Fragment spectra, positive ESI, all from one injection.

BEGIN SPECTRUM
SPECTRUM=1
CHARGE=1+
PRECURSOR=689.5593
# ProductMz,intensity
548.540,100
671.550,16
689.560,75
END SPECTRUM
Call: Losses from the precursor: H2O to 671.550, C2H8NO4P to 548.540. Probably PE-Cer 36:1;O2, C38H77N2O6P, as [M+H]+. Observed at 1102 s.

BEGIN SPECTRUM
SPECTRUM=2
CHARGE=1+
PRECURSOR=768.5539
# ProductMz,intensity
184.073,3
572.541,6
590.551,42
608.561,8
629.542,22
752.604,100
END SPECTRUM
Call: Fragment formulas: 608.561 C38H74NO4+, 590.551 C38H72NO3+, 572.541 C38H70NO2+. Ion formula probably C43H79NO8P+. Some main peaks are unassigned, so the spectrum may be mixed. Observed at 1103 s.

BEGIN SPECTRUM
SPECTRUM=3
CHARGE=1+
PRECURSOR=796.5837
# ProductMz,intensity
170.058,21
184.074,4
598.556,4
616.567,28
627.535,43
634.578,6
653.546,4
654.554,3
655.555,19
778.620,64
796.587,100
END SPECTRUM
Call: Ion formula probably C45H83NO8P+. Observed at 1105 s.
Ranked candidates for C45H82NO8P [M+H]+: PE-NMe2(18:3(9Z,12Z,15Z)/20:1(11Z)), CCC=CCC=CCC=CCCCCCCCC(=O)OCC(COP(=O)(O)OCCN(C)C)OC(=O)CCCCCCCCCC=CCCCCCCCC, p=0.14; PE-NMe2(20:1(11Z)/18:3(9Z,12Z,15Z)), CCC=CCC=CCC=CCCCCCCCC(=O)OC(COC(=O)CCCCCCCCCC=CCCCCCCCC)COP(=O)(O)OCCN(C)C, p=0.04; CCC=CCC=CCC=CCCCCCCCC(=O)OCC(COP(=O)(O)OCCN(C)C)OC(=O)CCCCCCCCCCCC=CCCCCCC, p=0.04; CCCCCC=CCC=CCC=CCCCCC(=O)OCC(COP(=O)(O)OCCN(C)C)OC(=O)CCCCCCCCCCCC=CCCCCCC, p=0.03; something else, p=0.75

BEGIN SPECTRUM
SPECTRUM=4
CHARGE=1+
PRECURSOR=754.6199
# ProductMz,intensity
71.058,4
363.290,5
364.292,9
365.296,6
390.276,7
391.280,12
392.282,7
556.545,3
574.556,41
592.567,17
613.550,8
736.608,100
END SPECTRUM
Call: Losses from the precursor: H2O to 736.608, C6H10O5 to 592.567, C6H12O6 to 574.556. A weak lead: HexCer 38:2;O2, C44H83NO8, [M+H]+. Observed at 1108 s.

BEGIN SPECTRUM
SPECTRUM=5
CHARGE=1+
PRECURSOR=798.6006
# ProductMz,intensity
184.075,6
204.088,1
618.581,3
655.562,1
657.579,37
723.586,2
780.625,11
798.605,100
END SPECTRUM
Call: Losses from the precursor: C2H8NO4P to 657.579. Ion formula probably C45H85NO8P+. Observed at 1111 s.

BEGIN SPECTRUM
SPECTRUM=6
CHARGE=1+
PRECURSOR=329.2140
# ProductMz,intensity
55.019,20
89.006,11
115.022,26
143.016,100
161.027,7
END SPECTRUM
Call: Low-mass fragments fit 55.019 C3H3O+. Candidate ion formulas, none certain: C18H33O3S+, score 0.39. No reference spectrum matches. Observed at 1113 s.

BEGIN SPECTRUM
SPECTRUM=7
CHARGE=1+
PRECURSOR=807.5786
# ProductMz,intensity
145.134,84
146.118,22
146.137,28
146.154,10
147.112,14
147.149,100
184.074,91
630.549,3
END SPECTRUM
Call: Low-mass fragments fit 147.149 C7H19N2O+, 147.112 C6H15N2O2+, 146.154 C8H20NO+. No formula scored well. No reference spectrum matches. Observed at 1115 s.

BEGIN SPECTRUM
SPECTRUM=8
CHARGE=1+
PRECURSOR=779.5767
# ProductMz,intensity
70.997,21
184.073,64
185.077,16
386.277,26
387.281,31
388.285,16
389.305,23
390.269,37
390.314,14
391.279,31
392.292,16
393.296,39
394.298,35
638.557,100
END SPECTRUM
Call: Losses from the precursor: C2H8NO4P to 638.557. Ion formula probably C44H80N2O7P+. A better scan would help confirm this. Observed at 1118 s.

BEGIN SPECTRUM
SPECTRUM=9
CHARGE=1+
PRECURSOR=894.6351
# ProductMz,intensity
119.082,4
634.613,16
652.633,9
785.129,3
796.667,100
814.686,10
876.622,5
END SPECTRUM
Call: Ion C47H92NO12S+, likely [M+H]+ of C47H91NO12S; structure open. A better scan would help confirm this. Observed at 1123 s.

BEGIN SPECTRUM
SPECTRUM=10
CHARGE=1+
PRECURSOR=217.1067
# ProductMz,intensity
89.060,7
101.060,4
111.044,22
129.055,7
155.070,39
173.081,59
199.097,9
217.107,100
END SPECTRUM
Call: Losses from the precursor: H2O to 199.097. Tentatively Lactone G (AA-DEG), O=C1CCCCC(=O)OCCOCCO1 (C10H16O5, [M+H]+). A better scan would help confirm this. Observed at 1123 s.
Ranked candidates for C10H16O5 [M+H]+: Lactone G (AA-DEG), O=C1CCCCC(=O)OCCOCCO1, p=0.58; something else, p=0.42

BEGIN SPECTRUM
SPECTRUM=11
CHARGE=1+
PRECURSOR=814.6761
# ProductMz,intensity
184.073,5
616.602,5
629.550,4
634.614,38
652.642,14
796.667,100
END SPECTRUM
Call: Losses from the precursor: H2O to 796.667, C6H12O6 to 634.614. Probably HexCer 41:1;O3, C47H91NO9, as [M+H]+. Observed at 1124 s.

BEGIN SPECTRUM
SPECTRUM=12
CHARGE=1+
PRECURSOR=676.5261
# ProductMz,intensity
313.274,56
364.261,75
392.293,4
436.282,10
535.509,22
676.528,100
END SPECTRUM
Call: Losses from the precursor: C2H8NO4P to 535.509. A weak lead: PE O-32:1, C37H74NO7P, [M+H]+. Observed at 1125 s.

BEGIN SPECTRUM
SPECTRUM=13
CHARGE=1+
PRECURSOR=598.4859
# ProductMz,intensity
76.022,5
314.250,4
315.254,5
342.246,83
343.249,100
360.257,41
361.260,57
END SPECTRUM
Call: Ion formula C35H68NO4S+; adduct and structure open. A better scan would help confirm this. Some main peaks are unassigned, so the spectrum may be mixed. Observed at 1125 s.

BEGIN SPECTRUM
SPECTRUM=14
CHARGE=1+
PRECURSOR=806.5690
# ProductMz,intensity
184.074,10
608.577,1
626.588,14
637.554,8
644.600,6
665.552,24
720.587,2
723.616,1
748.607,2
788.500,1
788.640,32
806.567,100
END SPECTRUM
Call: Losses from the precursor: C2H8NO4P to 665.552. Ion formula probably C46H81NO8P+. Observed at 1126 s.

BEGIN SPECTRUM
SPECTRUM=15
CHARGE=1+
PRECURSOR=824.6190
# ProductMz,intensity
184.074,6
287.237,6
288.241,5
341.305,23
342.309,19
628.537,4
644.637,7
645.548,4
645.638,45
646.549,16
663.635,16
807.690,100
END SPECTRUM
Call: Peaks explained: 663.635 C43H83O4+, 341.305 C21H41O3+. Ion formula probably C47H87NO8P+. Some main peaks are unassigned, so the spectrum may be mixed. Observed at 1129 s.

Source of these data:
Sample origin: Mus musculus
Acquired on: Q Exactive
Genotype: wild type
Extract: chloroform lipid extract, 3x diluted
Material: whole brain
Study: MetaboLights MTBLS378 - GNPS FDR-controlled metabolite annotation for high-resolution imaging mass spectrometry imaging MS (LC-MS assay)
